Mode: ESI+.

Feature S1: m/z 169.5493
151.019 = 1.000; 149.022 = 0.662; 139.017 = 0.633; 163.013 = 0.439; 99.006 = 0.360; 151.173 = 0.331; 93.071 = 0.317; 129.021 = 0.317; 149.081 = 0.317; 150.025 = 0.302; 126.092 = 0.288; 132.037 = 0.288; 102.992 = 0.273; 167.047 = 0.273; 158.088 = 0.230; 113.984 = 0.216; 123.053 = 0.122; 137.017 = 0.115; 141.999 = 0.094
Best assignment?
Unassigned. Elutes at 5.9 min.

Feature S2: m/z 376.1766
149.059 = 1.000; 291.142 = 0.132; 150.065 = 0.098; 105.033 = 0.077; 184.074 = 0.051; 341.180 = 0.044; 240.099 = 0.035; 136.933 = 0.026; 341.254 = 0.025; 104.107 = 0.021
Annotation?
Tentative composition C20H26NO6+. A better scan would help confirm this. Estimated probability 0.51. Elutes at 7.1 min.
Fragment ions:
  105.033 C7H5O+
  149.059 C9H9O2+
Possible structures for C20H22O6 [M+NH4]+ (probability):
  Triethylene glycol dibenzoate, O=C(OCCOCCOCCOC(=O)c1ccccc1)c1ccccc1 0.44
  something else 0.56

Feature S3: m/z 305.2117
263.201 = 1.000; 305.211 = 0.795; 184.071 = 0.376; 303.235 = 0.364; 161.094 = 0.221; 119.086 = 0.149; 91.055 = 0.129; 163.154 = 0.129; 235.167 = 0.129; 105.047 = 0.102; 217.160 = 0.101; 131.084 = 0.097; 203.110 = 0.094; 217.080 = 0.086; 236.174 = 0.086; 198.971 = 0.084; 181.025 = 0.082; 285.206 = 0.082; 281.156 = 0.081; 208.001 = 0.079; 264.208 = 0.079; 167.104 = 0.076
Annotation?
Neutral losses: C2H2O to 263.201. By mass alone: 119.086 C9H11+. Elutes at 8.0 min.

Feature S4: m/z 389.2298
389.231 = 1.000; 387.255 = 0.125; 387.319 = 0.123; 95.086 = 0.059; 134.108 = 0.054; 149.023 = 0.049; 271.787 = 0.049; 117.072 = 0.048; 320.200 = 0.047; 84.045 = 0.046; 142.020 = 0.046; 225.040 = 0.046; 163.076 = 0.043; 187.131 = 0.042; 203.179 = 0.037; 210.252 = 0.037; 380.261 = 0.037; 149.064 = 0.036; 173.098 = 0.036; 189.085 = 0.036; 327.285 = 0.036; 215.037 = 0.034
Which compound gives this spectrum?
By mass alone: 95.086 C7H11+. Elutes at 8.7 min.

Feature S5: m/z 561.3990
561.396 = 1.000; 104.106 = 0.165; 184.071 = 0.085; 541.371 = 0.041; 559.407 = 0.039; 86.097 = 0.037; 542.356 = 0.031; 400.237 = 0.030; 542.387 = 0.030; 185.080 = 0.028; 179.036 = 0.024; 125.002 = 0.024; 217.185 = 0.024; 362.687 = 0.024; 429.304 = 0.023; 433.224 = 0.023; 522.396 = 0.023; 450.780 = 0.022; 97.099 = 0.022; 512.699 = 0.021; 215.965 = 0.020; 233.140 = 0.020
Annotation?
By mass alone: 86.097 C5H12N+. Elutes at 8.8 min.

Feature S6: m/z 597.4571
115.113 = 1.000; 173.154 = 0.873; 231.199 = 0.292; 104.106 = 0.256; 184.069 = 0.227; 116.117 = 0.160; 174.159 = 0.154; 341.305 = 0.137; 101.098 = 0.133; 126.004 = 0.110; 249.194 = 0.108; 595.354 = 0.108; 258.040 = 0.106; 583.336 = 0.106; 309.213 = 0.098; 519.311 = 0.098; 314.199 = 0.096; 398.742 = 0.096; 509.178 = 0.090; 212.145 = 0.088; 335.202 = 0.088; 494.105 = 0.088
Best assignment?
The ion is C31H65O10+. Much of the strong signal is not assigned to this ion. Elutes at 8.9 min.

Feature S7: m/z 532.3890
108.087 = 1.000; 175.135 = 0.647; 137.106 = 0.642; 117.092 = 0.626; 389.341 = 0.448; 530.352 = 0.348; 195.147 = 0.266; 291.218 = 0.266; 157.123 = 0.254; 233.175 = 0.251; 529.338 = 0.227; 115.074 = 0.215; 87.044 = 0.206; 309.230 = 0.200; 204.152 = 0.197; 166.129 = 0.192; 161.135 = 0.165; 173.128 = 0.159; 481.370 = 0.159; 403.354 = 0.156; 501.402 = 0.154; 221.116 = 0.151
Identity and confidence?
By mass alone: 173.128 C8H17N2O2+, 157.123 C9H17O2+, 87.044 C4H7O2+. Elutes at 9.8 min.

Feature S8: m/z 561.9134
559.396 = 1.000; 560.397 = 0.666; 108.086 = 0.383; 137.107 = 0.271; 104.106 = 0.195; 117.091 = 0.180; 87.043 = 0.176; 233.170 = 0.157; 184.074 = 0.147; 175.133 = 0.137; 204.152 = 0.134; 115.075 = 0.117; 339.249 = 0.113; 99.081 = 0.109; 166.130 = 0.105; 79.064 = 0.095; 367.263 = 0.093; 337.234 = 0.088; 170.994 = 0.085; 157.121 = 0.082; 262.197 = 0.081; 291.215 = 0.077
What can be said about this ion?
By mass alone: 137.107 C8H13N2+, 117.091 C6H13O2+, 115.075 C6H11O2+, 104.106 C5H14NO+. Elutes at 10.2 min.

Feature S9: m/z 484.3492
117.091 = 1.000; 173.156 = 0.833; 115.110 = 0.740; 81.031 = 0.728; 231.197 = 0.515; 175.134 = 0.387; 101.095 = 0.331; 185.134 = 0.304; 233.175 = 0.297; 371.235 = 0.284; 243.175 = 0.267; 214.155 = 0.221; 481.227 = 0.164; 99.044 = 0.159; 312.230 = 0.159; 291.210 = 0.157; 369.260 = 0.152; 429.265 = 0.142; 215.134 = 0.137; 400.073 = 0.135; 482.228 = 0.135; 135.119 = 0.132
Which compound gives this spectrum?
By mass alone: 117.091 C6H13O2+, 99.044 C5H7O2+. Elutes at 11.2 min.

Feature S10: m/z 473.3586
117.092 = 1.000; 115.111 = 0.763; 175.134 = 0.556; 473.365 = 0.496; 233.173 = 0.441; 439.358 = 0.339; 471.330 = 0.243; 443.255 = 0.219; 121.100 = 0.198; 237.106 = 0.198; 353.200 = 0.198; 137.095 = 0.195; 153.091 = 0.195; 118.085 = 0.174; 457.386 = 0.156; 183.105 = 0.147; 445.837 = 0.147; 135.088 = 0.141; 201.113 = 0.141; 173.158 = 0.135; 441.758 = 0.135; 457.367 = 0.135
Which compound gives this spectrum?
By mass alone: 153.091 C9H13O2+, 115.111 C7H15O+. Elutes at 11.3 min.

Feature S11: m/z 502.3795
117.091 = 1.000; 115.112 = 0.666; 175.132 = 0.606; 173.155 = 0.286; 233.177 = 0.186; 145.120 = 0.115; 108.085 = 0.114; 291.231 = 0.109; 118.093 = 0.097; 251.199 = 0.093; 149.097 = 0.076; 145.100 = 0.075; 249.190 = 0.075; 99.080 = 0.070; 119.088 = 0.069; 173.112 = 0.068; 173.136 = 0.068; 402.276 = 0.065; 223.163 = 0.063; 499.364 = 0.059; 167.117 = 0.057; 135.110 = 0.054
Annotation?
By mass alone: 167.117 C9H15N2O+, 117.091 C6H13O2+, 115.112 C7H15O+, 99.080 C6H11O+. Elutes at 11.5 min.

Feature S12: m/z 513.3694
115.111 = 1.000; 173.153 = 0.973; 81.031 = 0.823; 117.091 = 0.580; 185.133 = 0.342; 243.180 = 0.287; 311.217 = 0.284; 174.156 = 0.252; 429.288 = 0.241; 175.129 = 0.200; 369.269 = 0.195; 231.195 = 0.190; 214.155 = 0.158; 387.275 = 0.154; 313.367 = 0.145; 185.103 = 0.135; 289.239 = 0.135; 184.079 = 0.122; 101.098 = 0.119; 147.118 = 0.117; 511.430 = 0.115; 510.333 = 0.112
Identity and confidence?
By mass alone: 173.153 C10H21O2+. Elutes at 11.6 min.

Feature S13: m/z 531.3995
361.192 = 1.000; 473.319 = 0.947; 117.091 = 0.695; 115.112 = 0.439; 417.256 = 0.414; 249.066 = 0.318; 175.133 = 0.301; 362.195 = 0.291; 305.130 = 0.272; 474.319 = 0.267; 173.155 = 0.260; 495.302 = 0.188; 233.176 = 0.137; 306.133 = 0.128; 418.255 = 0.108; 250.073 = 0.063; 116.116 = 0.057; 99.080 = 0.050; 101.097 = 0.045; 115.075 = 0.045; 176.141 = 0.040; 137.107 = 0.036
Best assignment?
By mass alone: 117.091 C6H13O2+, 115.112 C7H15O+. Elutes at 11.8 min.

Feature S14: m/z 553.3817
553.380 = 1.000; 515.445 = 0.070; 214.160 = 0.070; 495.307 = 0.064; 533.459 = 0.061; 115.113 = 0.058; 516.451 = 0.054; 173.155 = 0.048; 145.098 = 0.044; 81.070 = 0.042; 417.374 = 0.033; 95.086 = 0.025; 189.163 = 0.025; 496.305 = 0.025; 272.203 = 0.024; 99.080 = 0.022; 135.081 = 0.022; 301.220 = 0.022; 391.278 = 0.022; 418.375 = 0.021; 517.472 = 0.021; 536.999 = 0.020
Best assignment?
By mass alone: 95.086 C7H11+, 81.070 C6H9+. Elutes at 11.9 min.

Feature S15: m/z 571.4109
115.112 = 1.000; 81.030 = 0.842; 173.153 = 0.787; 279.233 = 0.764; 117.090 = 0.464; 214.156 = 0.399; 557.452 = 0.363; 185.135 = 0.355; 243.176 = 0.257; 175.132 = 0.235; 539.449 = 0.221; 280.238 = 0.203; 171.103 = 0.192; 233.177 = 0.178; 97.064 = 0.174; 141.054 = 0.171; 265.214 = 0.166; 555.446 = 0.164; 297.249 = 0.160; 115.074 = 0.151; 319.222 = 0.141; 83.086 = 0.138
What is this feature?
By mass alone: 173.153 C10H21O2+, 115.112 C7H15O+, 83.086 C6H11+. Elutes at 12.0 min.

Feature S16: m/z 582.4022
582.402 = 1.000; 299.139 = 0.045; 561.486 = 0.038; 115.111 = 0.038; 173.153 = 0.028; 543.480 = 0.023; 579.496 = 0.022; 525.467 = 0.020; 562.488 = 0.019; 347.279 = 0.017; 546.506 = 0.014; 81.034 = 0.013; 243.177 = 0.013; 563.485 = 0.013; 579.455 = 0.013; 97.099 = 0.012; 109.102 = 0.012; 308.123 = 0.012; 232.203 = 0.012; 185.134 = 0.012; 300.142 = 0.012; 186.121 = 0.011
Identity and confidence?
By mass alone: 173.153 C10H21O2+, 81.034 C5H5O+. Elutes at 12.1 min.

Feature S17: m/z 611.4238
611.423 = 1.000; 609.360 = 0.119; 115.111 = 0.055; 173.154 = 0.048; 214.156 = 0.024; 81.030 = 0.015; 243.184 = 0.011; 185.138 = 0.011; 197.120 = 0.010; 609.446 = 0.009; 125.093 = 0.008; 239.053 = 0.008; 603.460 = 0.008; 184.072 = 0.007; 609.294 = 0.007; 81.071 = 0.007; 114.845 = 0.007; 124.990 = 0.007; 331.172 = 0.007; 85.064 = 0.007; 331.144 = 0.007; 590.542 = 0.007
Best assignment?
By mass alone: 173.154 C10H21O2+, 115.111 C7H15O+. Elutes at 12.3 min.

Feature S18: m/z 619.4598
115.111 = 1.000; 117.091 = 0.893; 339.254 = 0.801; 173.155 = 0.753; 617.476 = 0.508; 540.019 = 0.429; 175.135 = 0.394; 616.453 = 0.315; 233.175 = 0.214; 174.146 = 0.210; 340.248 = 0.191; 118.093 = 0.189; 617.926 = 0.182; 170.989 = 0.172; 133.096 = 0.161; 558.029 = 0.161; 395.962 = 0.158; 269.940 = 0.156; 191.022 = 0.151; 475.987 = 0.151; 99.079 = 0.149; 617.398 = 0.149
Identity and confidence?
By mass alone: 117.091 C6H13O2+, 115.111 C7H15O+. Elutes at 12.4 min.

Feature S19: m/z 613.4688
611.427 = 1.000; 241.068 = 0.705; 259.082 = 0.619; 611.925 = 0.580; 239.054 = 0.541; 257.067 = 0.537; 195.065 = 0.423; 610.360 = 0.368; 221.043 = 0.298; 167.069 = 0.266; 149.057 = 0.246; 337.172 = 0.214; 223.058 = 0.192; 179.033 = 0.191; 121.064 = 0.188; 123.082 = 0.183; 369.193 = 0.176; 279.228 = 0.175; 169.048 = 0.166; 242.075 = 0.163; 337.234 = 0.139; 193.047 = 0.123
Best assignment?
By mass alone: 121.064 C8H9O+. Elutes at 12.5 min.

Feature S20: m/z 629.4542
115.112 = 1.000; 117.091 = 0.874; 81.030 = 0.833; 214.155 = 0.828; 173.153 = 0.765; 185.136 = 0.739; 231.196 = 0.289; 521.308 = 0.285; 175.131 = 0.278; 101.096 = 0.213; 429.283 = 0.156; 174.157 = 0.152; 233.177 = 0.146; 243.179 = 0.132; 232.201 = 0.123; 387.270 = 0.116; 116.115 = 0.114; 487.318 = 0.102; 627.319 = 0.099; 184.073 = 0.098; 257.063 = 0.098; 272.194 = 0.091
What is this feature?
By mass alone: 173.153 C10H21O2+, 117.091 C6H13O2+, 115.112 C7H15O+, 101.096 C6H13O+. Elutes at 12.5 min.

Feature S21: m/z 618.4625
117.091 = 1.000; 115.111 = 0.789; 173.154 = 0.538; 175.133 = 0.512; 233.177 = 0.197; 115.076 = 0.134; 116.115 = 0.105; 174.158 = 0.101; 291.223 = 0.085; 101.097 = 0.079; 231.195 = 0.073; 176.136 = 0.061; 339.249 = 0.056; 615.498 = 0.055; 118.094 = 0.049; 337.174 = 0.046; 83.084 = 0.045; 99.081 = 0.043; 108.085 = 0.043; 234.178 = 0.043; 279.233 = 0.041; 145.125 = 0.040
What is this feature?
By mass alone: 173.154 C10H21O2+, 117.091 C6H13O2+, 115.111 C7H15O+. Elutes at 12.6 min.

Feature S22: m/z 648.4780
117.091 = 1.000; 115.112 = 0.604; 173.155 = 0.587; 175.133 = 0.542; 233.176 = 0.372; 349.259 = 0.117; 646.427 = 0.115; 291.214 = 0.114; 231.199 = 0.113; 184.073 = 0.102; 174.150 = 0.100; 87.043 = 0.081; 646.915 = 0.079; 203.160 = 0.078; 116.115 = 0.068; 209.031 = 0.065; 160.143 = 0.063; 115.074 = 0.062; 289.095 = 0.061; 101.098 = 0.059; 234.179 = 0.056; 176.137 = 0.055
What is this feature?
By mass alone: 117.091 C6H13O2+, 115.112 C7H15O+. Elutes at 12.6 min.

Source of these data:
Organism: Homo sapiens
Instrument: maXis 4G
Preparation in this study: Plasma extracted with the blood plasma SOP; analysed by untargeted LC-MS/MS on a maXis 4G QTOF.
Material: blood plasma
Clinical group: healthy
Data set: Nobel twin study blood plasma
Tags: blood, serum, twins, NAFLD, Cirrhosis
